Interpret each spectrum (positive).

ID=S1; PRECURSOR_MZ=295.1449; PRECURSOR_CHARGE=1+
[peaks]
52.0547 ... 4
55.0550 ... 5 C4H7+
62.9059 ... 5
84.0813 ... 7 C5H10N+
101.0603 ... 7 C5H9O2+
175.0157 ... 6
195.0921 ... 43 C13H11N2+
295.1443 ... 100 C18H19N2O2+ precursor
Result: Tentatively 5-(2-phenylbenzimidazol-1-yl)pentanoic acid, O=C(O)CCCCn1c(-c2ccccc2)nc2ccccc21 (C18H18N2O2, [M+H]+). Confidence 0.59. Eluted at 186 s.
Possible structures for C18H18N2O2 [M+H]+ (probability): 5-(2-phenylbenzimidazol-1-yl)pentanoic acid, O=C(O)CCCCn1c(-c2ccccc2)nc2ccccc21 (0.59) | 5-(acridin-9-ylamino)pentanoic acid, O=C(O)CCCCNc1c2ccccc2nc2ccccc12 (0.03) | other (0.38)

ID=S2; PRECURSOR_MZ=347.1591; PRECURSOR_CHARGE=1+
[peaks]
57.0036 ... 3
84.0810 ... 5 C5H10N+
148.0736 ... 5 C7H11NNaO+
204.0632 ... 51 C9H11NNaO3+
214.2336 ... 3
247.1449 ... 7 C14H19N2O2+
251.1808 ... 4
281.8389 ... 3
347.1578 ... 100 C16H24N2NaO5+ precursor
Result: Best ion formula, uncertain: C16H24N2NaO5+. Confidence 0.61. Eluted at 186 s.

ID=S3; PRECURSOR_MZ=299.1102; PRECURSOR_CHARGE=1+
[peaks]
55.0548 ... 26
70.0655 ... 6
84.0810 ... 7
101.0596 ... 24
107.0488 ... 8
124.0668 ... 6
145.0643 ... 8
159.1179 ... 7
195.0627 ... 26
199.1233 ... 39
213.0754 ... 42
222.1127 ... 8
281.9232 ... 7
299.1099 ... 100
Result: Small ions: 84.0810 C5H10N+, 70.0655 C4H8N+, 55.0548 C4H7+. Often a marker: 84.0810 (lysine or pipecolate immonium), 70.0655 (proline immonium); isomers are possible. No formula scored well. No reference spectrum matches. Eluted at 187 s.

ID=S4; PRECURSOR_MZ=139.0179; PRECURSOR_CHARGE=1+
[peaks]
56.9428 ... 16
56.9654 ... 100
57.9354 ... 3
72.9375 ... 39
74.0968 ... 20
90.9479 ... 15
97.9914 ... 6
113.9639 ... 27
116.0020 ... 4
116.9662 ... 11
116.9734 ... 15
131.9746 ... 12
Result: Likely inorganic or metal-containing ion. Confidence 0.80. Eluted at 188 s.

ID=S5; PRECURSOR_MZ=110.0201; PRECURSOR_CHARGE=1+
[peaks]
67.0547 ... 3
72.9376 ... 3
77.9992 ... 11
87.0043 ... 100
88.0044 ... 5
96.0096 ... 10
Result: Reads as magnesium adduct ion (MgC2H4N3O+). This scan alone may not settle the call. Confidence 0.90. Eluted at 188 s.

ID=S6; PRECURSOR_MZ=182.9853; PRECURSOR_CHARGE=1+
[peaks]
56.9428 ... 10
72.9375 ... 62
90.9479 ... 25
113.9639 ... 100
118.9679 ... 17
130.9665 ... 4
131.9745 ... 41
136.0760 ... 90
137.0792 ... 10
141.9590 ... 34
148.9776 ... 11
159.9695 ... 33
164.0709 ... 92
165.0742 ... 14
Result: Reads as iron adduct ion (FeC5H7N2O2+). This scan alone may not settle the call. Confidence 0.92. Eluted at 189 s.

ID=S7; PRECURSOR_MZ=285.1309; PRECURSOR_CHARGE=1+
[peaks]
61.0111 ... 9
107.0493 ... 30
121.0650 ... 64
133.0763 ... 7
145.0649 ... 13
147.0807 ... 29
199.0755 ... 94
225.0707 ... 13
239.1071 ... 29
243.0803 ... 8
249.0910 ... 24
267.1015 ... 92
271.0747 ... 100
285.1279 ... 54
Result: Small ions: 133.0763 C8H9N2+, 121.0650 C8H9O+, 107.0493 C7H7O+. No formula scored well. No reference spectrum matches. Eluted at 189 s.

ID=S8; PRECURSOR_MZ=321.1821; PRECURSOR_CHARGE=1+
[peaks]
55.0547 ... 4
83.0857 ... 13 C6H11+
84.0811 ... 3
126.0917 ... 33 C7H12NO+
136.0764 ... 4 C8H10NO+
168.1017 ... 4
178.0867 ... 17 C10H12NO2+
196.0972 ... 100 C10H14NO3+
297.8630 ... 3
303.1682 ... 6
321.1835 ... 40 C17H25N2O4+ precursor
Result: Best ion formula, uncertain: C17H25N2O4+. Confidence 0.81. Eluted at 189 s.

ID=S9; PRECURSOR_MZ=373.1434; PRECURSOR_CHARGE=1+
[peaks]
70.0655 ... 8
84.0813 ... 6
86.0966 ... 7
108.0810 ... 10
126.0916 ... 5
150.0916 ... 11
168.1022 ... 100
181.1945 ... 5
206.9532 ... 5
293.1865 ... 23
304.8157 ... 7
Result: Mass differences fit SO3 to 293.1865. Small ions: 150.0916 C9H12NO+, 126.0916 C7H12NO+, 108.0810 C7H10N+, 86.0966 C5H12N+, 84.0813 C5H10N+, 70.0655 C4H8N+. Formula candidates: C16H25N2O6S+ 0.14. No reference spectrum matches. Eluted at 189 s.

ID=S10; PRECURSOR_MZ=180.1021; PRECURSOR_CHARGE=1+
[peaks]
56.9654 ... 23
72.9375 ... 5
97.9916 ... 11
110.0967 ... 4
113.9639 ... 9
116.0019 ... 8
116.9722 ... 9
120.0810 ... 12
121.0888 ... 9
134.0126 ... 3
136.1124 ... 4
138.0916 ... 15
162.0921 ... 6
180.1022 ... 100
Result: Ion formula C10H14NO2+; adduct and structure open. Eluted at 191 s.

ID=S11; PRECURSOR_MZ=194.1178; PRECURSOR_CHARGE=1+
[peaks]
58.0657 ... 16 C3H8N+
71.9524 ... 8
94.0653 ... 1
107.0492 ... 3 C7H7O+ (loss of C4H9NO)
111.9688 ... 9
112.9788 ... 6
129.9793 ... 6
130.9893 ... 5
135.0443 ... 58 C8H7O2+ (loss of C3H9N)
194.1180 ... 100 C11H16NO2+ precursor
Result: C11H16NO2+; most likely C11H16NO2 as [M]+. No structure assigned. Confidence 0.81. Eluted at 191 s.
Possible structures for C11H16NO2 [M]+ (probability): (4-carboxyphenyl)methyl-trimethylazanium, C[N+](C)(C)Cc1ccc(C(=O)O)cc1 (0.48) | (3-carboxyphenyl)methyl-trimethylazanium, C[N+](C)(C)Cc1cccc(C(=O)O)c1 (0.03) | other (0.49)

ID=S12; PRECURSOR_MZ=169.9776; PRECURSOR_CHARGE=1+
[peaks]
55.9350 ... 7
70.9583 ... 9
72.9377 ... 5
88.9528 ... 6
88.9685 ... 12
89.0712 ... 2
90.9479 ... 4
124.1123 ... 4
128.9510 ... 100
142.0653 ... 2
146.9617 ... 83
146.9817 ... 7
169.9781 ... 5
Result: Likely inorganic or metal-containing ion. Confidence 0.80. Eluted at 193 s.

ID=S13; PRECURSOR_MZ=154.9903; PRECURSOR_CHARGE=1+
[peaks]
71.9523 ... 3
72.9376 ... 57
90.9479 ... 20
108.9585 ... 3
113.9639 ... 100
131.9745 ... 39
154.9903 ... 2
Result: Likely inorganic or metal-containing ion. Confidence 0.80. Eluted at 193 s.

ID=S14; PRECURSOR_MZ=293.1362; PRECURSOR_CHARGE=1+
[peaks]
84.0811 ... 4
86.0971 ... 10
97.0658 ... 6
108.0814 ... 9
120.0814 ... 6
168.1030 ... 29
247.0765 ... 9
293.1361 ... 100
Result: Small ions: 120.0814 C8H10N+, 108.0814 C7H10N+, 86.0971 C5H12N+, 84.0811 C5H10N+. Often a marker: 120.0814 (phenylalanine immonium), 86.0971 (leucine or isoleucine immonium), 84.0811 (lysine or pipecolate immonium); isomers are possible. No formula scored well. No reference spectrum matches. Eluted at 194 s.

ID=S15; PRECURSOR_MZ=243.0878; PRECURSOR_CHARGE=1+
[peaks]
62.9389 ... 2
84.0812 ... 3
90.8900 ... 3
156.8587 ... 3
172.0875 ... 18 C10H10N3+ (loss of C2HNO2)
182.0837 ... 3
195.0923 ... 11
200.0827 ... 3 C11H10N3O+ (loss of HNCO)
216.0776 ... 16 C11H10N3O2+ (loss of HCN)
243.0882 ... 100 C12H11N4O2+ precursor
Result: Tentatively lumichrome, Cc1cc2nc3[nH]c(=O)[nH]c(=O)c3nc2cc1C (C12H10N4O2, [M+H]+). Confidence 0.56. Eluted at 194 s.
Possible structures for C12H10N4O2 [M+H]+ (probability): lumichrome, Cc1cc2nc3[nH]c(=O)[nH]c(=O)c3nc2cc1C (0.56) | 9,10-dimethylbenzo[g]pteridine-2,4-dione, Cc1cccc2nc3c(=O)[nH]c(=O)nc-3n(C)c12 (0.04) | 3-ethyl-2-methylimidazo[4,5-g]quinoxaline-4,9-dione, CCn1c(C)nc2c1C(=O)c1nccnc1C2=O (0.04) | 7,9-dimethyl-1H-benzo[g]pteridine-2,4-dione, Cc1cc(C)c2nc3[nH]c(=O)[nH]c(=O)c3nc2c1 (0.03) | other (0.33)

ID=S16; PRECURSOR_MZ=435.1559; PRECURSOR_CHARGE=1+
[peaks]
70.9019 ... 5
84.0809 ... 6 C5H10N+
230.9094 ... 7
277.1343 ... 6
305.0923 ... 7 C13H18N2NaO3S+
362.4145 ... 7
435.1546 ... 100 C19H28N2NaO6S+ precursor
Result: C19H28N2NaO6S+; most likely C19H28N2O6S as [M+Na]+. No structure assigned. This scan alone may not settle the call. Confidence 0.84. Eluted at 195 s.
Possible structures for C19H28N2O6S [M+Na]+ (probability): CC(C)(CO)C(O)C(=O)NCCC(=O)NCCSC(=O)C(O)c1ccccc1 (in silico) (0.13) | CC(C)(CO)C(O)C(=O)NCCC(=O)NCCSC(=O)Cc1ccc(O)cc1 (in silico) (0.04) | other (0.83)

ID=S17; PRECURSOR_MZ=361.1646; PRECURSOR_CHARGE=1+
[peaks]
81.0703 ... 8 C6H9+
93.0702 ... 7 C7H9+
95.0857 ... 7 C7H11+
121.1015 ... 20 C9H13+
167.1077 ... 7 C10H15O2+
170.0604 ... 100
171.0642 ... 22
213.1640 ... 10 C16H21+
215.1804 ... 27 C16H23+
259.1700 ... 36 C17H23O2+
261.1862 ... 15 C17H25O2+ (loss of C3O4)
287.1649 ... 58 C18H23O3+ (loss of C2H2O3)
333.1703 ... 17 C19H25O5+ (loss of CO)
361.1685 ... 19 C20H25O6+ precursor
Result: C20H25O6+; most likely C20H24O6 as [M+H]+. No structure assigned. This scan alone may not settle the call. Confidence 0.72. Eluted at 196 s.

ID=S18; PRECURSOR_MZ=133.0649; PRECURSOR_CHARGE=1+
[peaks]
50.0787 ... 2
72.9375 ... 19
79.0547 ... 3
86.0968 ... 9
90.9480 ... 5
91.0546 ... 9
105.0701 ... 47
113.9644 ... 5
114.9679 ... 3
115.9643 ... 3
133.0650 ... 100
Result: Mass differences fit CO to 105.0701, C2H2O to 91.0546. Small ions: 105.0701 C8H9+, 91.0546 C7H7+, 86.0968 C5H12N+, 79.0547 C6H7+. Often a marker: 91.0546 (benzyl or tropylium), 86.0968 (leucine or isoleucine immonium); isomers are possible. No formula scored well. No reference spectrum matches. Eluted at 197 s.

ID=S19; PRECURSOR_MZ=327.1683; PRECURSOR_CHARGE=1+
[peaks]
70.0659 ... 3
89.0425 ... 3
140.0712 ... 2
145.1021 ... 3
148.0736 ... 36 C7H11NNaO+
184.0742 ... 4
202.0841 ... 100 C10H13NNaO2+
203.0884 ... 4
228.0485 ... 6
253.1963 ... 10
281.1493 ... 2
327.1709 ... 10 C17H24N2NaO3+ precursor
Result: Best ion formula, uncertain: C17H24N2NaO3+. Confidence 0.69. Eluted at 197 s.

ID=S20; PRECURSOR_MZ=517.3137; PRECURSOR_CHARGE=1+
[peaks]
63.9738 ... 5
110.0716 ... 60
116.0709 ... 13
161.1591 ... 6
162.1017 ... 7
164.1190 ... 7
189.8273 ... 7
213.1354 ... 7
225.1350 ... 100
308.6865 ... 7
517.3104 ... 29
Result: Best ion formula, uncertain: C28H46NaO7+. This scan alone may not settle the call. Eluted at 198 s.

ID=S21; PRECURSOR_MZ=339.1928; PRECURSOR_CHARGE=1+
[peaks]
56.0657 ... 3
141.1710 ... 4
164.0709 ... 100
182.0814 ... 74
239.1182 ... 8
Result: Ion formula C20H28NaO3+; adduct and structure open. This ion alone may not settle the call. Some main peaks are unassigned, so the spectrum may be mixed. Eluted at 201 s.

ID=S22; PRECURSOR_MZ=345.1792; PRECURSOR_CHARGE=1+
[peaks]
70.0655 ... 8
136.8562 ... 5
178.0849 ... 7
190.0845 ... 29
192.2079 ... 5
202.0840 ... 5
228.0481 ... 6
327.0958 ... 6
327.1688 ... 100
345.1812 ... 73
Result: Mass differences fit H2O to 327.1688. Small ions: 70.0655 C4H8N+. No formula scored well. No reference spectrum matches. Eluted at 203 s.

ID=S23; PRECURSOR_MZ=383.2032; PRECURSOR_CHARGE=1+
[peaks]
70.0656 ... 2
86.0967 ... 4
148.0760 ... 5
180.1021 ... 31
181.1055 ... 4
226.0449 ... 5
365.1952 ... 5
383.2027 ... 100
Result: Small ions: 86.0967 C5H12N+, 70.0656 C4H8N+. No formula scored well. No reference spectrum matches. Eluted at 205 s.

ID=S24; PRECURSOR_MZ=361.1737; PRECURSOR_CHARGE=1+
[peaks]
57.9877 ... 2
86.0964 ... 4 C5H12N+
103.9262 ... 3
137.1743 ... 2
148.0733 ... 5 C7H11NNaO+
197.1284 ... 2 C10H17N2O2+
204.0634 ... 56 C9H11NNaO3+
361.1736 ... 100 C17H26N2NaO5+ precursor
Result: Best ion formula, uncertain: C17H26N2NaO5+. This scan alone may not settle the call. Confidence 0.85. Eluted at 206 s.

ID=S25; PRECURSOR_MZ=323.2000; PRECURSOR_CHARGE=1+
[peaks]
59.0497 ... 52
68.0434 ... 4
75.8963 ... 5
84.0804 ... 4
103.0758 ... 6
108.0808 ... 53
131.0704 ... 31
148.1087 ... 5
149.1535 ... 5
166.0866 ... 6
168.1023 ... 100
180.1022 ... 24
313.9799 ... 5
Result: Small ions: 131.0704 C6H11O3+, 108.0808 C7H10N+, 103.0758 C5H11O2+, 59.0497 C3H7O+. No formula scored well. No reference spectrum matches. Eluted at 207 s.

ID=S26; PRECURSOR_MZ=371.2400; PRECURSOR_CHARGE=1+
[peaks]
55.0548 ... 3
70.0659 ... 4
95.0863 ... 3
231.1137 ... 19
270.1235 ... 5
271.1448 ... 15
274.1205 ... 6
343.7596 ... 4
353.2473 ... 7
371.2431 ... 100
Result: Small ions: 95.0863 C7H11+, 70.0659 C4H8N+, 55.0548 C4H7+. Often a marker: 70.0659 (proline immonium); isomers are possible. No formula scored well. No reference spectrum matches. Eluted at 208 s.

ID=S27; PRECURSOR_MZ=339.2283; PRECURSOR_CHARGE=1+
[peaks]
123.1167 ... 6 C9H15+
126.0916 ... 24 C7H12NO+
139.1232 ... 8 C8H15N2+
164.0705 ... 8 C9H10NO2+
239.1766 ... 13 C13H23N2O2+
258.7978 ... 7
333.9053 ... 7
339.2281 ... 100 C18H31N2O4+ precursor
Result: Best ion formula, uncertain: C18H31N2O4+. Confidence 0.65. Eluted at 209 s.
Possible structures for C18H30N2O4 [M+H]+ (probability): C=C1CN(C(=O)C(CC(C)C)NC(=O)OC(C)(C)C)C2CCOC12 (0.11) | other (0.89)

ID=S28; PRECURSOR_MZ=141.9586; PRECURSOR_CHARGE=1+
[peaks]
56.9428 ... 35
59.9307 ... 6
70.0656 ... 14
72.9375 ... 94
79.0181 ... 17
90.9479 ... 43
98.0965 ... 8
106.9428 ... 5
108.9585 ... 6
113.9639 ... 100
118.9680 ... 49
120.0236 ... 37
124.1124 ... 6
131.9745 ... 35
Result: Likely inorganic or metal-containing ion. Confidence 0.80. Eluted at 209 s.

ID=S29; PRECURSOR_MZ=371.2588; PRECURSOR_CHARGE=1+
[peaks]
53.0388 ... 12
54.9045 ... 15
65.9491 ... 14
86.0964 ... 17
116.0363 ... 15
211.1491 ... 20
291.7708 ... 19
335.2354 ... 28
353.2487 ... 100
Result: Mass differences fit H2O to 353.2487. Small ions: 86.0964 C5H12N+, 53.0388 C4H5+. Often a marker: 86.0964 (leucine or isoleucine immonium); isomers are possible. No formula scored well. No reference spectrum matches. Eluted at 211 s.

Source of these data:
Sample origin: Rattus norvegicus
Acquired on: Q Exactive
Preparation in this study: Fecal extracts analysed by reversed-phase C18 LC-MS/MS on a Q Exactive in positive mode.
Run details: material: feces; treatment: prebiotic diet
Project: ONR Primary - Rat - fecal
Accession: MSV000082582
